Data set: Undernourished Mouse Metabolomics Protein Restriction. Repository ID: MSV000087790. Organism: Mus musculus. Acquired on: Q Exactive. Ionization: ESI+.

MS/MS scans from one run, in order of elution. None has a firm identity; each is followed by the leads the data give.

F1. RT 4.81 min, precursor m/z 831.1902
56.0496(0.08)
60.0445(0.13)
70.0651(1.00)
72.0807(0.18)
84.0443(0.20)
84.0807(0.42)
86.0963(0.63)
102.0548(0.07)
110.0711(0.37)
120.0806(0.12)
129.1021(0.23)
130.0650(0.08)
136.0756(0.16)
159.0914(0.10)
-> By mass alone: 159.0914 C10H11N2+, 136.0756 C8H10NO+, 130.0650 C9H8N+, 129.1021 C6H13N2O+, 120.0806 C8H10N+, 110.0711 C5H8N3+, 102.0548 C4H8NO2+, 86.0963 C5H12N+, 84.0807 C5H10N+, 84.0443 C4H6NO+, 72.0807 C4H10N+, 70.0651 C4H8N+, 60.0445 C2H6NO+, 56.0496 C3H6N+. Commonly read as 136.0756 (tyrosine immonium), 110.0711 (histidine immonium), 86.0963 (leucine or isoleucine immonium), though other structures fit.

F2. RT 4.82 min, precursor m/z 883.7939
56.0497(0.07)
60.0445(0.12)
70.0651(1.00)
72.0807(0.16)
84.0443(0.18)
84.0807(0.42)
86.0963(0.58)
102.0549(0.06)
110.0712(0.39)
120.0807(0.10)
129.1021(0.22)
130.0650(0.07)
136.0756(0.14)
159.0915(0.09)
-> By mass alone: 159.0915 C10H11N2+, 136.0756 C8H10NO+, 130.0650 C9H8N+, 129.1021 C6H13N2O+, 120.0807 C8H10N+, 110.0712 C5H8N3+, 102.0549 C4H8NO2+, 86.0963 C5H12N+, 84.0807 C5H10N+, 84.0443 C4H6NO+, 72.0807 C4H10N+, 70.0651 C4H8N+, 60.0445 C2H6NO+, 56.0497 C3H6N+. Commonly read as 110.0712 (histidine immonium), 86.0963 (leucine or isoleucine immonium), 84.0807 (lysine or pipecolate immonium), though other structures fit.

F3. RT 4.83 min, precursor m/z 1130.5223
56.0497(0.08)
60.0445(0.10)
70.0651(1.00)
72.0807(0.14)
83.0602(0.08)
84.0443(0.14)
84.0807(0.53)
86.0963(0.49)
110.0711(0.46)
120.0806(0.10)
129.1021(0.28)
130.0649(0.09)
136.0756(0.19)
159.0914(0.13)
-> By mass alone: 159.0914 C10H11N2+, 136.0756 C8H10NO+, 130.0649 C9H8N+, 129.1021 C6H13N2O+, 120.0806 C8H10N+, 110.0711 C5H8N3+, 86.0963 C5H12N+, 84.0807 C5H10N+, 84.0443 C4H6NO+, 83.0602 C4H7N2+, 72.0807 C4H10N+, 70.0651 C4H8N+, 60.0445 C2H6NO+, 56.0497 C3H6N+. Commonly read as 136.0756 (tyrosine immonium), 110.0711 (histidine immonium), 86.0963 (leucine or isoleucine immonium), though other structures fit.

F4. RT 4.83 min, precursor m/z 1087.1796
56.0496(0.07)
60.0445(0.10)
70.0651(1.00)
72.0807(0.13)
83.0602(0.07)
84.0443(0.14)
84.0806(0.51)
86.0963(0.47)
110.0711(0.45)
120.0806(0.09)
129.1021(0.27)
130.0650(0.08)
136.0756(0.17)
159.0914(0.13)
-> By mass alone: 159.0914 C10H11N2+, 136.0756 C8H10NO+, 130.0650 C9H8N+, 129.1021 C6H13N2O+, 120.0806 C8H10N+, 110.0711 C5H8N3+, 86.0963 C5H12N+, 84.0806 C5H10N+, 84.0443 C4H6NO+, 83.0602 C4H7N2+, 72.0807 C4H10N+, 70.0651 C4H8N+, 60.0445 C2H6NO+, 56.0496 C3H6N+. Commonly read as 136.0756 (tyrosine immonium), 110.0711 (histidine immonium), 86.0963 (leucine or isoleucine immonium), though other structures fit.

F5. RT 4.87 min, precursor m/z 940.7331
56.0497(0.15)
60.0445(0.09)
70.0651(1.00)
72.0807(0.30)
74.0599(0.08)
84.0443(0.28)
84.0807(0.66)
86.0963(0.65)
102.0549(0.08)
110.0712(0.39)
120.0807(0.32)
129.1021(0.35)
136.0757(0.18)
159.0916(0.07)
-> By mass alone: 159.0916 C10H11N2+, 136.0757 C8H10NO+, 129.1021 C6H13N2O+, 120.0807 C8H10N+, 110.0712 C5H8N3+, 102.0549 C4H8NO2+, 86.0963 C5H12N+, 84.0807 C5H10N+, 84.0443 C4H6NO+, 74.0599 C3H8NO+, 72.0807 C4H10N+, 70.0651 C4H8N+, 60.0445 C2H6NO+, 56.0497 C3H6N+. Commonly read as 136.0757 (tyrosine immonium), 120.0807 (phenylalanine immonium), 110.0712 (histidine immonium), though other structures fit.

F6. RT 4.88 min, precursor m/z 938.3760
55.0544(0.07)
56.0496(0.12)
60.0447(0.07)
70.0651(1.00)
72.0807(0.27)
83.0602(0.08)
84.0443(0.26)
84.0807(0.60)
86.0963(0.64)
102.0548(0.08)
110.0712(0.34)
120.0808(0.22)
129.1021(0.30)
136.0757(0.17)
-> By mass alone: 136.0757 C8H10NO+, 129.1021 C6H13N2O+, 120.0808 C8H10N+, 110.0712 C5H8N3+, 102.0548 C4H8NO2+, 86.0963 C5H12N+, 84.0807 C5H10N+, 84.0443 C4H6NO+, 83.0602 C4H7N2+, 72.0807 C4H10N+, 70.0651 C4H8N+, 60.0447 C2H6NO+, 56.0496 C3H6N+, 55.0544 C4H7+. Commonly read as 136.0757 (tyrosine immonium), 120.0808 (phenylalanine immonium), 110.0712 (histidine immonium), though other structures fit.

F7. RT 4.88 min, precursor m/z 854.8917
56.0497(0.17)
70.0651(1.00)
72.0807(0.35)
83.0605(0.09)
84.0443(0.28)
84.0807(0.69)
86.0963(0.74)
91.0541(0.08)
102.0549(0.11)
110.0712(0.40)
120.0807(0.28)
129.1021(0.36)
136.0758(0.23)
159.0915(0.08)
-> By mass alone: 159.0915 C10H11N2+, 136.0758 C8H10NO+, 129.1021 C6H13N2O+, 120.0807 C8H10N+, 110.0712 C5H8N3+, 102.0549 C4H8NO2+, 91.0541 C7H7+, 86.0963 C5H12N+, 84.0807 C5H10N+, 84.0443 C4H6NO+, 83.0605 C4H7N2+, 72.0807 C4H10N+, 70.0651 C4H8N+, 56.0497 C3H6N+. Commonly read as 136.0758 (tyrosine immonium), 120.0807 (phenylalanine immonium), 110.0712 (histidine immonium), though other structures fit.

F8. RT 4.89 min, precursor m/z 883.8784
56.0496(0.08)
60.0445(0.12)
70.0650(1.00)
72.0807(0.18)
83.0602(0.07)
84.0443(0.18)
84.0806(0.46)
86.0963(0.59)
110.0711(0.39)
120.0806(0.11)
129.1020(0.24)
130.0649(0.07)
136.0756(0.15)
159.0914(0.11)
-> By mass alone: 159.0914 C10H11N2+, 136.0756 C8H10NO+, 130.0649 C9H8N+, 129.1020 C6H13N2O+, 120.0806 C8H10N+, 110.0711 C5H8N3+, 86.0963 C5H12N+, 84.0806 C5H10N+, 84.0443 C4H6NO+, 83.0602 C4H7N2+, 72.0807 C4H10N+, 70.0650 C4H8N+, 60.0445 C2H6NO+, 56.0496 C3H6N+. Commonly read as 136.0756 (tyrosine immonium), 110.0711 (histidine immonium), 86.0963 (leucine or isoleucine immonium), though other structures fit.

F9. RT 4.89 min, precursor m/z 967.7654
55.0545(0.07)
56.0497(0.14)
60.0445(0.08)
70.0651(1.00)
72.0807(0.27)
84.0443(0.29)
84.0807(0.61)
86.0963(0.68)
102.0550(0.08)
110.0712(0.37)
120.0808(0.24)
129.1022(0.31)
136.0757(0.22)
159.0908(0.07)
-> By mass alone: 159.0908 C10H11N2+, 136.0757 C8H10NO+, 129.1022 C6H13N2O+, 120.0808 C8H10N+, 110.0712 C5H8N3+, 102.0550 C4H8NO2+, 86.0963 C5H12N+, 84.0807 C5H10N+, 84.0443 C4H6NO+, 72.0807 C4H10N+, 70.0651 C4H8N+, 60.0445 C2H6NO+, 56.0497 C3H6N+, 55.0545 C4H7+. Commonly read as 136.0757 (tyrosine immonium), 120.0808 (phenylalanine immonium), 110.0712 (histidine immonium), though other structures fit.

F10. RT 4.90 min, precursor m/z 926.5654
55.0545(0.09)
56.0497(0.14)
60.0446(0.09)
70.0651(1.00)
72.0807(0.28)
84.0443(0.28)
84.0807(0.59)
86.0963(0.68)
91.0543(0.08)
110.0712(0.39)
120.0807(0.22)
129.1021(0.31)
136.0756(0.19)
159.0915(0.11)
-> By mass alone: 159.0915 C10H11N2+, 136.0756 C8H10NO+, 129.1021 C6H13N2O+, 120.0807 C8H10N+, 110.0712 C5H8N3+, 91.0543 C7H7+, 86.0963 C5H12N+, 84.0807 C5H10N+, 84.0443 C4H6NO+, 72.0807 C4H10N+, 70.0651 C4H8N+, 60.0446 C2H6NO+, 56.0497 C3H6N+, 55.0545 C4H7+. Commonly read as 136.0756 (tyrosine immonium), 120.0807 (phenylalanine immonium), 110.0712 (histidine immonium), though other structures fit.

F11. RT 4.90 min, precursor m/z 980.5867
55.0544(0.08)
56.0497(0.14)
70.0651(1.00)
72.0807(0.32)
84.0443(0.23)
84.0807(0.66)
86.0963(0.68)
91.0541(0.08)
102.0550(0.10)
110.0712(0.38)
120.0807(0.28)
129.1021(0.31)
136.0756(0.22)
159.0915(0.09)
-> By mass alone: 159.0915 C10H11N2+, 136.0756 C8H10NO+, 129.1021 C6H13N2O+, 120.0807 C8H10N+, 110.0712 C5H8N3+, 102.0550 C4H8NO2+, 91.0541 C7H7+, 86.0963 C5H12N+, 84.0807 C5H10N+, 84.0443 C4H6NO+, 72.0807 C4H10N+, 70.0651 C4H8N+, 56.0497 C3H6N+, 55.0544 C4H7+. Commonly read as 136.0756 (tyrosine immonium), 120.0807 (phenylalanine immonium), 110.0712 (histidine immonium), though other structures fit.

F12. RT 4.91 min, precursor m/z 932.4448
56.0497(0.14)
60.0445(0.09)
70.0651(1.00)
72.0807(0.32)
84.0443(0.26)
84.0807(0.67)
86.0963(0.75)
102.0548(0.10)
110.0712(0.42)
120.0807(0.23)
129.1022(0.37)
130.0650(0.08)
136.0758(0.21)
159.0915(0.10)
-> By mass alone: 159.0915 C10H11N2+, 136.0758 C8H10NO+, 130.0650 C9H8N+, 129.1022 C6H13N2O+, 120.0807 C8H10N+, 110.0712 C5H8N3+, 102.0548 C4H8NO2+, 86.0963 C5H12N+, 84.0807 C5H10N+, 84.0443 C4H6NO+, 72.0807 C4H10N+, 70.0651 C4H8N+, 60.0445 C2H6NO+, 56.0497 C3H6N+. Commonly read as 136.0758 (tyrosine immonium), 120.0807 (phenylalanine immonium), 110.0712 (histidine immonium), though other structures fit.

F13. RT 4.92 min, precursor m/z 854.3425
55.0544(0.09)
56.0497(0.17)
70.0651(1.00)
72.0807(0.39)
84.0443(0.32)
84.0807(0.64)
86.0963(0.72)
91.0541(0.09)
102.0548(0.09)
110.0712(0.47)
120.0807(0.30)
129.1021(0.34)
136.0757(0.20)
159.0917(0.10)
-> By mass alone: 159.0917 C10H11N2+, 136.0757 C8H10NO+, 129.1021 C6H13N2O+, 120.0807 C8H10N+, 110.0712 C5H8N3+, 102.0548 C4H8NO2+, 91.0541 C7H7+, 86.0963 C5H12N+, 84.0807 C5H10N+, 84.0443 C4H6NO+, 72.0807 C4H10N+, 70.0651 C4H8N+, 56.0497 C3H6N+, 55.0544 C4H7+. Commonly read as 136.0757 (tyrosine immonium), 120.0807 (phenylalanine immonium), 110.0712 (histidine immonium), though other structures fit.

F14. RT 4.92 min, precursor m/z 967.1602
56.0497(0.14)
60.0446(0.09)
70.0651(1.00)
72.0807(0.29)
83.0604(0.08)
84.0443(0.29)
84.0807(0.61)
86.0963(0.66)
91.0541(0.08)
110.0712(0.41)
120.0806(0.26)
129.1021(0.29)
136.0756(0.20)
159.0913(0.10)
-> By mass alone: 159.0913 C10H11N2+, 136.0756 C8H10NO+, 129.1021 C6H13N2O+, 120.0806 C8H10N+, 110.0712 C5H8N3+, 91.0541 C7H7+, 86.0963 C5H12N+, 84.0807 C5H10N+, 84.0443 C4H6NO+, 83.0604 C4H7N2+, 72.0807 C4H10N+, 70.0651 C4H8N+, 60.0446 C2H6NO+, 56.0497 C3H6N+. Commonly read as 136.0756 (tyrosine immonium), 120.0806 (phenylalanine immonium), 110.0712 (histidine immonium), though other structures fit.

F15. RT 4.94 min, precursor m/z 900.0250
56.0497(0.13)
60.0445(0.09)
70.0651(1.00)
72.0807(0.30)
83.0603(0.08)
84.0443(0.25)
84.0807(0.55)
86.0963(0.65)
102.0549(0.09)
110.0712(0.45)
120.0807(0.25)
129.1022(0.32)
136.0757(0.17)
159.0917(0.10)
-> By mass alone: 159.0917 C10H11N2+, 136.0757 C8H10NO+, 129.1022 C6H13N2O+, 120.0807 C8H10N+, 110.0712 C5H8N3+, 102.0549 C4H8NO2+, 86.0963 C5H12N+, 84.0807 C5H10N+, 84.0443 C4H6NO+, 83.0603 C4H7N2+, 72.0807 C4H10N+, 70.0651 C4H8N+, 60.0445 C2H6NO+, 56.0497 C3H6N+. Commonly read as 136.0757 (tyrosine immonium), 120.0807 (phenylalanine immonium), 110.0712 (histidine immonium), though other structures fit.
